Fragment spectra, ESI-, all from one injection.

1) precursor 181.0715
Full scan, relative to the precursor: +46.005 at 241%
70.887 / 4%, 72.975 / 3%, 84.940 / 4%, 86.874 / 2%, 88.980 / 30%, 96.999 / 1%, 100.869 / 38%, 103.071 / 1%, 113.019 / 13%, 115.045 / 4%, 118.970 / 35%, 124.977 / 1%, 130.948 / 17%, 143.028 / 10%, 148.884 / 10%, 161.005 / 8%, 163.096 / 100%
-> Tentative composition C6H13O6-. A better scan would help confirm this. Much of the strong signal is not assigned to this ion. RT = 18.0 min Energy setting: 35.

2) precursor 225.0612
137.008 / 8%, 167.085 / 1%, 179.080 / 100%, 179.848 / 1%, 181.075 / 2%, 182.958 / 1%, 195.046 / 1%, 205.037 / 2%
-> The ion is C7H13O8-. A better scan would help confirm this. Much of the strong signal is not assigned to this ion. The spectrum may be mixed. RT = 18.2 min Energy setting: 35.

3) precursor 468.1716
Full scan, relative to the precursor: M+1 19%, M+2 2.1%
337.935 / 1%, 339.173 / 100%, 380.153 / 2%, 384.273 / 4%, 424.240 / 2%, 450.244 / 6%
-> No confident formula. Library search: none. RT = 18.2 min Energy setting: 35.

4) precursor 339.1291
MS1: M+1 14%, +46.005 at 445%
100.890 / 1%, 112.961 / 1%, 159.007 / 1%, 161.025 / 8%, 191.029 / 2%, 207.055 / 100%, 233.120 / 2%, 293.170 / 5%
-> Tentative composition C13H23O10-. Another ion of the same compound would help confirm this. Much of the strong signal is not assigned to this ion. RT = 18.3 min Energy setting: 35.

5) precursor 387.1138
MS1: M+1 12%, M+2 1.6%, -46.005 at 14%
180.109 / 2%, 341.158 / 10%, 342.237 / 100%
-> Tentative composition C13H23O13-. A better scan would help confirm this. Much of the strong signal is not assigned to this ion. RT = 18.4 min Energy setting: 35.

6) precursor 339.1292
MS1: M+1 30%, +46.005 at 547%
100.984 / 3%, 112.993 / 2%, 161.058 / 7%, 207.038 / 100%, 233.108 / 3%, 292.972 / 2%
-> Tentative composition C13H23O10-. Another ion of the same compound would help confirm this. Much of the strong signal is not assigned to this ion. RT = 18.4 min Energy setting: 35.

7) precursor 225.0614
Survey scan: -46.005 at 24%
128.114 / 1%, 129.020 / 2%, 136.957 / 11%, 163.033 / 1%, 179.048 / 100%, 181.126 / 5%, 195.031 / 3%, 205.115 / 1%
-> Tentative composition C7H13O8-. Much of the strong signal is not assigned to this ion. RT = 18.4 min Energy setting: 35.

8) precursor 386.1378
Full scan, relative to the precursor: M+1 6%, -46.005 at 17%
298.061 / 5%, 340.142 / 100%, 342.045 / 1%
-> Tentative composition C14H25O12-. The selected precursor is its M+1 isotope peak. RT = 18.5 min Energy setting: 35.

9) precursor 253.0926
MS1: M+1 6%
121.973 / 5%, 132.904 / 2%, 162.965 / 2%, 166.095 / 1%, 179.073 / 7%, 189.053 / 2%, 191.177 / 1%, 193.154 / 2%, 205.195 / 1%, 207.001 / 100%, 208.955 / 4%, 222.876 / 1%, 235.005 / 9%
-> The ion is C9H17O8-. A better scan would help confirm this. Much of the strong signal is not assigned to this ion. RT = 18.6 min Energy setting: 35.

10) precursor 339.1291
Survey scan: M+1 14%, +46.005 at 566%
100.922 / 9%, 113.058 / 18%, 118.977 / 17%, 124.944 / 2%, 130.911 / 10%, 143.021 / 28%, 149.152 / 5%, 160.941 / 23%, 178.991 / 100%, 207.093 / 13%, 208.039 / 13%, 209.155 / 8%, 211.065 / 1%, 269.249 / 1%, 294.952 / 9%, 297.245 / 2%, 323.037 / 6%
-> The ion is C13H23O10-. A better scan would help confirm this. Much of the strong signal is not assigned to this ion. RT = 18.6 min Energy setting: 35.

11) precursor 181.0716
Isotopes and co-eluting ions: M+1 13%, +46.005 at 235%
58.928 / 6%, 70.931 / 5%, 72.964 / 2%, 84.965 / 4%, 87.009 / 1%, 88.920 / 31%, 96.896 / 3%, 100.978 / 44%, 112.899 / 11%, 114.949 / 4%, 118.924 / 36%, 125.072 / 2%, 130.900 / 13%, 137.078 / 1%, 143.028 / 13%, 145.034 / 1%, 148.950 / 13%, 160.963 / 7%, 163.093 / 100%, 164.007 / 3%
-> Tentative composition C6H13O6-. Much of the strong signal is not assigned to this ion. RT = 18.6 min Energy setting: 35.

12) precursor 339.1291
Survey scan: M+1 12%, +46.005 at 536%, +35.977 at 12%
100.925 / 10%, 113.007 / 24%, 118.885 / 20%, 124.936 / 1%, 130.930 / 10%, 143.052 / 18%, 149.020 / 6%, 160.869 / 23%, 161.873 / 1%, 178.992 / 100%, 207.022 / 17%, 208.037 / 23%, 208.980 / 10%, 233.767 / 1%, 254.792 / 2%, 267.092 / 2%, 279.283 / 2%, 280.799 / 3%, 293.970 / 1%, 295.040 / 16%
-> The ion is C13H23O10-. A better scan would help confirm this. Much of the strong signal is not assigned to this ion. RT = 18.6 min Energy setting: 35.

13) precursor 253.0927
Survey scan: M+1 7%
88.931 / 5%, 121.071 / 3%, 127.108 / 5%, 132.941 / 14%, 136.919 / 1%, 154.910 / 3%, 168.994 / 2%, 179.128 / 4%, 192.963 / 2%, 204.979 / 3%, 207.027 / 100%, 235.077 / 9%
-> The ion is C9H17O8-. A better scan would help confirm this. Much of the strong signal is not assigned to this ion. RT = 18.6 min Energy setting: 35.

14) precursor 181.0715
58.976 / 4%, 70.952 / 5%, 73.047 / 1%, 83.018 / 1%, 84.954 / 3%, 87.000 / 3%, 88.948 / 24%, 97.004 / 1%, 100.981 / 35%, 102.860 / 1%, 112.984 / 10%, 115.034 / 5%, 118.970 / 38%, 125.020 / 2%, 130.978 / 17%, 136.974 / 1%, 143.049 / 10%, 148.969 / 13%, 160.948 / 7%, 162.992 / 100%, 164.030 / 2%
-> Tentative composition C6H13O6-. Much of the strong signal is not assigned to this ion. The spectrum may be mixed. RT = 18.6 min Energy setting: 35.

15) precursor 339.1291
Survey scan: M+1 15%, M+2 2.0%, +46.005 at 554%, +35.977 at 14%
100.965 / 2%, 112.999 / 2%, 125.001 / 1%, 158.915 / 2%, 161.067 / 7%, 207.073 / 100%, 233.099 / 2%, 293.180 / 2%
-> The ion is C13H23O10-. A better scan would help confirm this. RT = 18.8 min Energy setting: 35.

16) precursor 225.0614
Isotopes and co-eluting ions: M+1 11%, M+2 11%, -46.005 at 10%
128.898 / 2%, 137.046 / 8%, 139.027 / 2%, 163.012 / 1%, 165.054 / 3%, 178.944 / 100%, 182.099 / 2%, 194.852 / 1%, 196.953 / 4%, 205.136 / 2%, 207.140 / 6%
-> The ion is C7H13O8-. A better scan would help confirm this. Much of the strong signal is not assigned to this ion. RT = 18.8 min Energy setting: 35.

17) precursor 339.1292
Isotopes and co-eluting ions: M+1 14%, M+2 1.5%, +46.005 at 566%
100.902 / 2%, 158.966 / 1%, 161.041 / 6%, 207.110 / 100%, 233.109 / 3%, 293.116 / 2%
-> The ion is C13H23O10-. A better scan would help confirm this. RT = 18.8 min Energy setting: 35.

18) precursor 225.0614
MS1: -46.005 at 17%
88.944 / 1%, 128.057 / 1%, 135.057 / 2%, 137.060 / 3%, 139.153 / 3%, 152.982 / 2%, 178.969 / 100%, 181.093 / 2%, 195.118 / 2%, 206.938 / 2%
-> The ion is C7H13O8-. A better scan would help confirm this. Much of the strong signal is not assigned to this ion. RT = 18.8 min Energy setting: 35.

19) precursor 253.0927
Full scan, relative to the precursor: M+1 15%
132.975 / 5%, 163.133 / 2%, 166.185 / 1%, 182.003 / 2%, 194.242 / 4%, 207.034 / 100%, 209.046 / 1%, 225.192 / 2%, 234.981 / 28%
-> Tentative composition C9H17O8-. A better scan would help confirm this. Much of the strong signal is not assigned to this ion. RT = 19.0 min Energy setting: 35.

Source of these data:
Listed for the study as a whole: Petroselinum crispum, blank sample
Instrument: LTQ-FT (Thermo Fisher Scientific)
Sample: organism: Petroselinum crispum; tissue: root; treatment: cultivation shelf grown
Dataset: LC-MS analysis of parsley
Accession: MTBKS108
